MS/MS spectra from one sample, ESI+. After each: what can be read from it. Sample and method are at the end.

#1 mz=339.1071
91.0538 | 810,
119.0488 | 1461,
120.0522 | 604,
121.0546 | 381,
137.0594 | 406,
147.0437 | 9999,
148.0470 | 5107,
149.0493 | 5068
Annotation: Likely formula C16H18O8 ([M+H]+, ion C16H19O8+). Observed at 3.8 min.
Peak formulas, by exact mass: 147.0437 C9H7O2+ (C7H12O6 lost) | 137.0594 C8H9O2+ | 119.0488 C8H7O+ | 91.0538 C7H7+

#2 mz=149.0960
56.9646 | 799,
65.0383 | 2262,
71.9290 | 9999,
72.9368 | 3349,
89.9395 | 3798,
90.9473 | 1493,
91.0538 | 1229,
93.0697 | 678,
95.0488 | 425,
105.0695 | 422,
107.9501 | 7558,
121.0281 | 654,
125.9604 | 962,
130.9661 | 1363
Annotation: Ion formula C10H13O+; adduct and structure open. May be an in-source fragment. Some main peaks are unassigned, so the spectrum may be mixed. Observed at 4.0 min.

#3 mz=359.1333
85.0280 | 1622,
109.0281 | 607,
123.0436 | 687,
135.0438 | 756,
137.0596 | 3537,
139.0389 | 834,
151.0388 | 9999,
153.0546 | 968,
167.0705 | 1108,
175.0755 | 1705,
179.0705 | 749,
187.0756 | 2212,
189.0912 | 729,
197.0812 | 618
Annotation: Ion formula probably C16H23O9+. Observed at 3.7 min.
Peak formulas, by exact mass: 197.0812 C10H13O4+ (C6H10O5 lost) | 189.0912 C12H13O2+ (C4H10O7 lost) | 187.0756 C12H11O2+ (C4H12O7 lost) | 179.0705 C10H11O3+ (C6H12O6 lost) | 175.0755 C11H11O2+ (C5H12O7 lost) | 167.0705 C9H11O3+ (C7H12O6 lost) | 153.0546 C8H9O3+ | 151.0388 C8H7O3+ | 139.0389 C7H7O3+ | 137.0596 C8H9O2+ | 135.0438 C8H7O2+ | 123.0436 C7H7O2+ | 109.0281 C6H5O2+ | 85.0280 C4H5O2+

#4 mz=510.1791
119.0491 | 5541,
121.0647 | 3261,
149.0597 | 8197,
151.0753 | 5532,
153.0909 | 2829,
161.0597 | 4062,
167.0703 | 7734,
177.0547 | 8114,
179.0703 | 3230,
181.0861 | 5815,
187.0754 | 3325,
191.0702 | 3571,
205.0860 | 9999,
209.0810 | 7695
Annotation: Ion formula probably C24H32NO9S+. Observed at 4.0 min.
Peak formulas, by exact mass: 209.0810 C11H13O4+ | 205.0860 C12H13O3+ | 191.0702 C11H11O3+ | 187.0754 C12H11O2+ | 181.0861 C10H13O3+ | 179.0703 C10H11O3+ | 177.0547 C10H9O3+ | 167.0703 C9H11O3+ | 161.0597 C10H9O2+ | 153.0909 C9H13O2+ | 151.0753 C9H11O2+ | 149.0597 C9H9O2+ | 121.0647 C8H9O+ | 119.0491 C8H7O+

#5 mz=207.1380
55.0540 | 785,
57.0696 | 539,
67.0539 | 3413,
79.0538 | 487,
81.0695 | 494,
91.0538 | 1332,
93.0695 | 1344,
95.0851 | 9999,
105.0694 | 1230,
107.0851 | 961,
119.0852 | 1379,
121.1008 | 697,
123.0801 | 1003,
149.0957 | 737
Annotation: Likely formula C13H20O3 ([M+H-H2O]+, ion C13H19O2+). This scan alone may not settle the call. Observed at 4.0 min.
Peak formulas, by exact mass: 149.0957 C10H13O+ (C3H6O lost) | 123.0801 C8H11O+ (C5H8O lost) | 121.1008 C9H13+ (C4H6O2 lost) | 119.0852 C9H11+ (C4H8O2 lost) | 107.0851 C8H11+ (C5H8O2 lost) | 105.0694 C8H9+ (C5H10O2 lost) | 95.0851 C7H11+ (C6H8O2 lost) | 93.0695 C7H9+ (C6H10O2 lost) | 91.0538 C7H7+ (C6H12O2 lost) | 81.0695 C6H9+ (C7H10O2 lost) | 79.0538 C6H7+ (C7H12O2 lost) | 67.0539 C5H7+ (C8H12O2 lost) | 57.0696 C4H9+ (C9H10O2 lost) | 55.0540 C4H7+ (C9H12O2 lost)

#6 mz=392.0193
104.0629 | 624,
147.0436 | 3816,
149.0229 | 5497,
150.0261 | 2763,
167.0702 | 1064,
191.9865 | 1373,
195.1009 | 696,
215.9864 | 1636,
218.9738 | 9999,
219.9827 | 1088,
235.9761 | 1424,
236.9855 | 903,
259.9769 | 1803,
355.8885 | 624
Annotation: Reads as inorganic or metal-containing ion. Observed at 3.8 min.

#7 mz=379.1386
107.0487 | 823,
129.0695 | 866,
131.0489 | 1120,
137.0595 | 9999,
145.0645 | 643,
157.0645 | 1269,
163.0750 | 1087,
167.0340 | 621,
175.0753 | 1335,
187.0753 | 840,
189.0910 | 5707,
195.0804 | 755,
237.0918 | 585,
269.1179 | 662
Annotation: Likely formula C19H22O8 ([M+H]+, ion C19H23O8+). Observed at 3.9 min.
Peak formulas, by exact mass: 195.0804 C14H11O+ (C5H12O7 lost) | 189.0910 C12H13O2+ (C7H10O6 lost) | 187.0753 C12H11O2+ (C7H12O6 lost) | 175.0753 C11H11O2+ | 167.0340 C8H7O4+ | 163.0750 C10H11O2+ | 157.0645 C11H9O+ | 145.0645 C10H9O+ | 137.0595 C8H9O2+ | 131.0489 C9H7O+ | 129.0695 C10H9+ | 107.0487 C7H7O+

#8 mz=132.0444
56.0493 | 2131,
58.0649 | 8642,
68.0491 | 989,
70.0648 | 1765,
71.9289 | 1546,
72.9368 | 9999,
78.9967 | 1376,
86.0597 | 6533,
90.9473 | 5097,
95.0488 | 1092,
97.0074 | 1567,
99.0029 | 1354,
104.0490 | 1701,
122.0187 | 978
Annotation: Ion formula C8H6NO+; adduct and structure open. This ion alone may not settle the call. Some main peaks are unassigned, so the spectrum may be mixed. Observed at 3.7 min.

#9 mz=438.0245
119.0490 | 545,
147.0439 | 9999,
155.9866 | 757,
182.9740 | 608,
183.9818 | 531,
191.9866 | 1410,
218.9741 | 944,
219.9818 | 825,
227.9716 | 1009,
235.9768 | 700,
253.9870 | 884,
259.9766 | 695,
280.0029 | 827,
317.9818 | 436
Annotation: Reads as inorganic or metal-containing ion. Observed at 3.8 min.

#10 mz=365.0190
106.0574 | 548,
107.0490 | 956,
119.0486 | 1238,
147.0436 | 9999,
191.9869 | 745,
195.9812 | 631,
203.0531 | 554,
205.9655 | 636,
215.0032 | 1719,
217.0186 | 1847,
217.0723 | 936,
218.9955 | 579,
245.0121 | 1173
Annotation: Ranked ion formulas (unconfirmed): C13H9N4O7S+ (90% of fragment height). Top candidate: [M+H]+ of C13H8N4O7S. If C13H9N4O7S+: main product ions: 217.0723 C10H9N4O2+, 147.0436 C9H7O2+. Observed at 3.7 min.

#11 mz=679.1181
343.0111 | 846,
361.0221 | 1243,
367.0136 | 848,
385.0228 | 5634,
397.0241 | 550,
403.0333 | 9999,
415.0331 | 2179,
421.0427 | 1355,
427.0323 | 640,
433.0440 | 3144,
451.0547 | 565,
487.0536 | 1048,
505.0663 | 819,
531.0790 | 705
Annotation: No annotation. Observed at 4.2 min.

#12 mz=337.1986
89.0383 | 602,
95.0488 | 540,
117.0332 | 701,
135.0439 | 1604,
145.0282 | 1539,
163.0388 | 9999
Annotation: Ion formula probably C19H29O5+. Observed at 3.9 min.
Peak formulas, by exact mass: 163.0388 C9H7O3+ (C10H22O2 lost) | 145.0282 C9H5O2+ (C10H24O3 lost) | 135.0439 C8H7O2+ | 117.0332 C8H5O+ | 95.0488 C6H7O+ | 89.0383 C7H5+

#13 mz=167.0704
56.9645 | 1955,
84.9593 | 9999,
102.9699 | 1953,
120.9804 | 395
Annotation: Ion formula probably C9H11O3+. May be an in-source fragment. Some main peaks are unassigned, so the spectrum may be mixed. Observed at 4.1 min.

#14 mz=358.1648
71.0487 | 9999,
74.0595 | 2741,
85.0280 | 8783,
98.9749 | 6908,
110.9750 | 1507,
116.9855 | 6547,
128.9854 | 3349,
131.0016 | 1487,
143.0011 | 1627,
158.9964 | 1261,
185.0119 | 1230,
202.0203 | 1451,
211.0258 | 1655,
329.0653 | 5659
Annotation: Ion formula C20H24NO5+; adduct and structure open. This ion alone may not settle the call. Some main peaks are unassigned, so the spectrum may be mixed. Observed at 4.1 min.

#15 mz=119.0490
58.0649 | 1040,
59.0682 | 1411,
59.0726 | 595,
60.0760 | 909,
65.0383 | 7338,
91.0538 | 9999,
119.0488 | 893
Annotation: Ion formula C8H7O+; adduct and structure open. Observed at 3.8 min.
Peak formulas, by exact mass: 119.0488 C8H7O+ precursor | 91.0538 C7H7+ (CO lost) | 65.0383 C5H5+ (C3H2O lost)
Chance of each structure: Phenylacetic acid, O=C(O)Cc1ccccc1 as [M+H-H2O]+ 0.30 | Benzofuran, c1ccc2occc2c1 as [M+H]+ 0.14 | something else 0.56

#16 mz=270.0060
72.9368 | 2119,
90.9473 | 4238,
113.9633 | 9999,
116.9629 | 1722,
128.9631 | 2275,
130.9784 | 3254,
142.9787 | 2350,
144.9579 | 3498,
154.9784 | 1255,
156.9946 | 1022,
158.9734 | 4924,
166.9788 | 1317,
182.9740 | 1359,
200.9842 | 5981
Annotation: Reads as inorganic or metal-containing ion. Observed at 3.8 min.

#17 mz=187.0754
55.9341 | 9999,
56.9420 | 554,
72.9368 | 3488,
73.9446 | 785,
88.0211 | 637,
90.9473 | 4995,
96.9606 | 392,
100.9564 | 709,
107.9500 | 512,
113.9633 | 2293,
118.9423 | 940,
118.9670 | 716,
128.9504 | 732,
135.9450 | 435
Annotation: Reads as inorganic or metal-containing ion. Observed at 4.0 min.

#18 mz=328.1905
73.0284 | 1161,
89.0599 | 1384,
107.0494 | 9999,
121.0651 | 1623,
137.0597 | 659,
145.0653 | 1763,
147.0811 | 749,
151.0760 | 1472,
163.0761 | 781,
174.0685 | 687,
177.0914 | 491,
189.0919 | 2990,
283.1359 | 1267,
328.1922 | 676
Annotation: Ranked ion formulas (unconfirmed): C20H26NO3+ (46% of fragment height). Top candidate: [M+H]+ of C20H25NO3. If C20H26NO3+: fragments: 177.0914 C11H13O2+, 145.0653 C10H9O+, 137.0597 C8H9O2+, 121.0651 C8H9O+, 107.0494 C7H7O+, 73.0284 C3H5O2+. Observed at 4.0 min.

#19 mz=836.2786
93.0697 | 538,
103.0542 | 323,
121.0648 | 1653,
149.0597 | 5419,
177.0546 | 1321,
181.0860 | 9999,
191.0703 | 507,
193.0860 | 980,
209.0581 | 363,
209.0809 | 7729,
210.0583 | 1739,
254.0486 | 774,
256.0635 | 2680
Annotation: By mass alone: 121.0648 C8H9O+, 93.0697 C7H9+. Observed at 4.2 min.

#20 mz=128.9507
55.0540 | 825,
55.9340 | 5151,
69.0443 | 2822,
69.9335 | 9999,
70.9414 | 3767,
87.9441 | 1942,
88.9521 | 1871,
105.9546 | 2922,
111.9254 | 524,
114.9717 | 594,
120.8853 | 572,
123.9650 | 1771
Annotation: Reads as inorganic or metal-containing ion. Observed at 4.0 min.

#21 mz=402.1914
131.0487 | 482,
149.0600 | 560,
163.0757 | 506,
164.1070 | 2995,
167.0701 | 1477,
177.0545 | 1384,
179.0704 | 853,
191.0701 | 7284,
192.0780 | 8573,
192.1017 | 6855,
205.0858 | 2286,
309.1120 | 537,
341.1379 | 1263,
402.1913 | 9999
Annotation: Likely formula C22H27NO6 ([M+H]+, ion C22H28NO6+). Observed at 3.7 min.
Peak formulas, by exact mass: 402.1913 C22H28NO6+ precursor | 341.1379 C20H21O5+ (C2H7NO lost) | 309.1120 C19H17O4+ (C3H11NO2 lost) | 205.0858 C12H13O3+ (C10H15NO3 lost) | 192.1017 C11H14NO2+ | 192.0780 C11H12O3+• | 191.0701 C11H11O3+ | 179.0704 C10H11O3+ | 177.0545 C10H9O3+ | 167.0701 C9H11O3+ | 164.1070 C10H14NO+ | 163.0757 C10H11O2+ | 149.0600 C9H9O2+ | 131.0487 C9H7O+

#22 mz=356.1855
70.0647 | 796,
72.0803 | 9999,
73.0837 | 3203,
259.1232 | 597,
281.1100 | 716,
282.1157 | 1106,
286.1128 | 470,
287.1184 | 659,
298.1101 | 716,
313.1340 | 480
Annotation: Ion formula probably C21H26NO4+. Observed at 4.0 min.
Peak formulas, by exact mass: 72.0803 C4H10N+ | 70.0647 C4H8N+

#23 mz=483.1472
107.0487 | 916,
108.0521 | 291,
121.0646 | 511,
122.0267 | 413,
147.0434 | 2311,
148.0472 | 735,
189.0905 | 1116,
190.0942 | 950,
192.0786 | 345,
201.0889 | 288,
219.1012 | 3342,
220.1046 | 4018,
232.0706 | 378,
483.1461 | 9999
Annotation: By mass alone: 121.0646 C8H9O+, 107.0487 C7H7O+. Observed at 3.9 min.

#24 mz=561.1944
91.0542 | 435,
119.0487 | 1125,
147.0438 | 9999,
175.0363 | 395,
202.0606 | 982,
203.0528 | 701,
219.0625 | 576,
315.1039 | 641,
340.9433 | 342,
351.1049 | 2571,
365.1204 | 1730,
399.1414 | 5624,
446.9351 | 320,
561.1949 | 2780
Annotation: [M+Na]+ of C26H34O12; a weak lead is COc1cc(C(O)C(CO)Oc2ccc(C=CCOC3OC(CO)C(O)C(O)C3O)cc2OC)ccc1O or something close to it. Observed at 3.8 min.
Peak formulas, by exact mass: 561.1949 C26H34NaO12+ precursor | 315.1039 C12H20NaO8+ | 219.0625 C10H12NaO4+ | 203.0528 C6H12NaO6+ | 147.0438 C9H7O2+ | 119.0487 C8H7O+ | 91.0542 C7H7+

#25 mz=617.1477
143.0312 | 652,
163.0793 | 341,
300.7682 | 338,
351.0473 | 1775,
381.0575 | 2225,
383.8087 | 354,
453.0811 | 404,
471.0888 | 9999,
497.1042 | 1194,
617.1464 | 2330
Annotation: [M+Na]+ of C27H30O15; a weak lead is Orientin 2''-O-rhamnoside, CC1OC(OC2C(c3c(O)cc(O)c4c(=O)cc(-c5ccc(O)c(O)c5)oc34)OC(CO)C(O)C2O)C(O)C(O)C1O or something close to it. Class: Flavonoids. Observed at 4.2 min.
Peak formulas, by exact mass: 617.1464 C27H30NaO15+ precursor | 471.0888 C21H20NaO11+ (C6H10O4 lost) | 381.0575 C18H14NaO8+ | 143.0312 C4H8NaO4+

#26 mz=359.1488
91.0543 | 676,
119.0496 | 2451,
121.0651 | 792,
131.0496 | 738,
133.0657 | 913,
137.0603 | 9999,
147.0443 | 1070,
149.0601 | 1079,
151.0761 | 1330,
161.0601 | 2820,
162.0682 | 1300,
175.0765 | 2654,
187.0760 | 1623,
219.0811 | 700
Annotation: Ion formula probably C20H23O6+. This ion alone may not settle the call. Observed at 4.2 min.

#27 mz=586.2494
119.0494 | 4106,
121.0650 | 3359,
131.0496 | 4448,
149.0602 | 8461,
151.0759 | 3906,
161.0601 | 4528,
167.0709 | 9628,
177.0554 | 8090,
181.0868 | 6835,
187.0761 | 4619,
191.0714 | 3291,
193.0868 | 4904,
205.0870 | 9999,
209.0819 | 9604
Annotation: Ion formula C27H40NO13+; adduct and structure open. This ion alone may not settle the call. Observed at 4.1 min.

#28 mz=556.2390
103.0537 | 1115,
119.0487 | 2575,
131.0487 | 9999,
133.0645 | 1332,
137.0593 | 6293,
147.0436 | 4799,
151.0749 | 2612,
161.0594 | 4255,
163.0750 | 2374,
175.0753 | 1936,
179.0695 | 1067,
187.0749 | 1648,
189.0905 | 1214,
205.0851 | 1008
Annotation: [M+NH4]+ of C26H34O12; a weak lead is COc1cc(C(OC2OC(CO)C(O)C(O)C2O)C(CO)Oc2ccc(C=CCO)cc2OC)ccc1O or something close to it. Observed at 3.8 min.
Peak formulas, by exact mass: 205.0851 C12H13O3+ | 189.0905 C12H13O2+ | 187.0749 C12H11O2+ | 179.0695 C10H11O3+ | 175.0753 C11H11O2+ | 163.0750 C10H11O2+ | 161.0594 C10H9O2+ | 151.0749 C9H11O2+ | 147.0436 C9H7O2+ | 137.0593 C8H9O2+ | 133.0645 C9H9O+ | 131.0487 C9H7O+ | 119.0487 C8H7O+ | 103.0537 C8H7+
Chance of each structure for C26H34O12 [M+NH4]+: Citrusin A, COc1cc(C=CCO)ccc1OC(CO)C(O)c1ccc(OC2OC(CO)C(O)C(O)C2O)c(OC)c1 0.30 | COc1ccc(C(OC2OC(CO)C(O)C(O)C2O)C(CO)Oc2ccc(C=CCO)cc2OC)cc1O 0.13 | COc1cc(C(OC2OC(CO)C(O)C(O)C2O)C(CO)Oc2ccc(C=CCO)cc2OC)ccc1O 0.11 | COc1cc(C(O)C(CO)Oc2ccc(C=CCOC3OC(CO)C(O)C(O)C3O)cc2OC)ccc1O 0.07 | COc1cc(C(O)C(COC2OC(CO)C(O)C(O)C2O)Oc2ccc(C=CCO)cc2OC)ccc1O 0.07 | something else 0.32

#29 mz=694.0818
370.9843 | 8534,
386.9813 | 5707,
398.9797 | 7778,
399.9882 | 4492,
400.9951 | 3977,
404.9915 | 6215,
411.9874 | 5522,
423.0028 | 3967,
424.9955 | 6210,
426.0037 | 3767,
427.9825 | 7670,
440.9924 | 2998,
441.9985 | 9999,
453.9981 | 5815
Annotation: Unassigned. Observed at 4.1 min.

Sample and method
Source: Piper nigrum
Method: Orbitrap ID-X, LC-MS/MS
Title: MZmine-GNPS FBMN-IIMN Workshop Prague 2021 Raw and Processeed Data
Tags: Workshop, Test-Data, Non-targeted LC-MS/MS, Pepper
